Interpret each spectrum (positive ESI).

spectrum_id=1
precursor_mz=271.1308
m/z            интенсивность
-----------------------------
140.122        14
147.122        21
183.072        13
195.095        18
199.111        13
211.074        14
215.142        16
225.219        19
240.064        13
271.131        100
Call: Best ion formula, uncertain: C15H20NaO3+. This ion alone may not settle the call. Some main peaks are unassigned, so the spectrum may be mixed. tR 3.9 min.

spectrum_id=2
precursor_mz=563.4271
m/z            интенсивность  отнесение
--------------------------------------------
158.972        6
289.177        13
290.180        18
291.183        10             C14H27O6+
293.209        100
294.210        32
295.183        7
295.215        4
306.150        4
473.725        4
Call: Best ion formula, uncertain: C32H60NaO6+. This ion alone may not settle the call. Confidence 0.72. tR 5.3 min.

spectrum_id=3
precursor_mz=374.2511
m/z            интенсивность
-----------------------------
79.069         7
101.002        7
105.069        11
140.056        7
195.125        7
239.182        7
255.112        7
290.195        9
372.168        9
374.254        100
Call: C23H36NOS+; most likely C23H35NOS as [M+H]+. No structure assigned. tR 5.5 min.

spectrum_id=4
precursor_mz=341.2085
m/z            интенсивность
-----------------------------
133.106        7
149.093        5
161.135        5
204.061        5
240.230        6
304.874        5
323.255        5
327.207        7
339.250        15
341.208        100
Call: Best ion formula, uncertain: C20H30NaO3+. This ion alone may not settle the call. tR 6.7 min.

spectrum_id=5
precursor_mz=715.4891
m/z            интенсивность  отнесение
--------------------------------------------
287.232        6              C18H32NaO+
309.220        31
310.226        19
367.225        19
368.227        7
369.240        100
370.244        33
371.250        27
372.258        12
713.440        9
Call: Best ion formula, uncertain: C44H68NaO6+. This scan alone may not settle the call. Confidence 0.73. tR 7.6 min.

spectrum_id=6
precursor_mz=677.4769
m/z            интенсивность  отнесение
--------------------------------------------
135.121        9
158.962        9
200.963        10
309.219        13
313.229        8              C20H34K+
331.224        100            C21H31O3+
337.200        12             C19H29O5+
369.238        20
370.248        12
572.332        10
Call: Best ion formula, uncertain: C38H70KO7+. This ion alone may not settle the call. Confidence 0.64. tR 7.6 min.

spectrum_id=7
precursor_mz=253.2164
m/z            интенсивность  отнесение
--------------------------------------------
95.086         32             C7H11+
105.070        19             C8H9+
109.103        21             C8H13+
137.133        19             C10H17+
163.145        26
165.166        18             C12H21+
189.163        100            C14H21+
207.174        94             C14H23O+
219.208        34
237.219        46
Call: A weak lead: FA 14:2 ethyl ester, C16H28O2, [M+H]+. Confidence 0.58. tR 7.9 min.

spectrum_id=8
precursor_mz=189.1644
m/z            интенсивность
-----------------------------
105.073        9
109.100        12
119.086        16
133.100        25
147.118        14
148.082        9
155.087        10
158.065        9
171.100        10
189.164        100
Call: Best ion formula, uncertain: C14H21+. tR 7.9 min.

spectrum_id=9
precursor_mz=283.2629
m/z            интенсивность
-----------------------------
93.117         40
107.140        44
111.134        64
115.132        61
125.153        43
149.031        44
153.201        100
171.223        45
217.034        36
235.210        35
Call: Best ion formula, uncertain: C18H35O2+. This scan alone may not settle the call. Some main peaks are unassigned, so the spectrum may be mixed. tR 9.9 min.

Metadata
Organism: Cyanobacteria
Acquired on: maXis
Preparation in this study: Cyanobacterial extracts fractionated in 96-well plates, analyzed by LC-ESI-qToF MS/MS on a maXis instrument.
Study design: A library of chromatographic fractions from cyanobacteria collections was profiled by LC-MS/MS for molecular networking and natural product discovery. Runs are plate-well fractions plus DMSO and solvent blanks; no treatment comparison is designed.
Method: LC-ESI-qToF MS/MS, maXis
Dataset: Cyanobacteria
